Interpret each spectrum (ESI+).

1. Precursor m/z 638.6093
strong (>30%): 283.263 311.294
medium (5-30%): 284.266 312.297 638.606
Ion formula probably C40H80NO4+. Estimated probability 0.85. RT 10.3 min.
Peak formulas, by exact mass: 283.263 = C18H35O2+; 311.294 = C20H39O2+; 638.606 = precursor

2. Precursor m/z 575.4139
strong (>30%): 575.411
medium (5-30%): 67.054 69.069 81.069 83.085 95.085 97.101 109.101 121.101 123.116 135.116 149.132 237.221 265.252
Ion formula probably C29H60NaO9+. This ion alone may not settle the call. Estimated probability 0.53. RT 10.3 min.
Peak formulas, by exact mass: 67.054 = C5H7+; 69.069 = C5H9+; 81.069 = C6H9+; 83.085 = C6H11+; 95.085 = C7H11+; 97.101 = C7H13+; 109.101 = C8H13+; 121.101 = C9H13+; 123.116 = C9H15+; 135.116 = C10H15+; 149.132 = C11H17+; 237.221 = C16H29O+; 265.252 = C18H33O+; 575.411 = precursor

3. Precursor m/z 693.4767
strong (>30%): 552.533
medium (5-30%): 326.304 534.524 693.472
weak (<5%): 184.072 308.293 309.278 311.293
Ion formula C34H70NaO12+; adduct and structure open. This ion alone may not settle the call. Much of the strong signal is not assigned to this ion. RT 10.1 min.

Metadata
MS platform: LTQ Orbitrap Elite
Study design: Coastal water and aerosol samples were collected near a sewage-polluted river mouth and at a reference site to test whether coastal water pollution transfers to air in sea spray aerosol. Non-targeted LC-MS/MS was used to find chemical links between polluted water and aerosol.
Run type: pooled QC
Project: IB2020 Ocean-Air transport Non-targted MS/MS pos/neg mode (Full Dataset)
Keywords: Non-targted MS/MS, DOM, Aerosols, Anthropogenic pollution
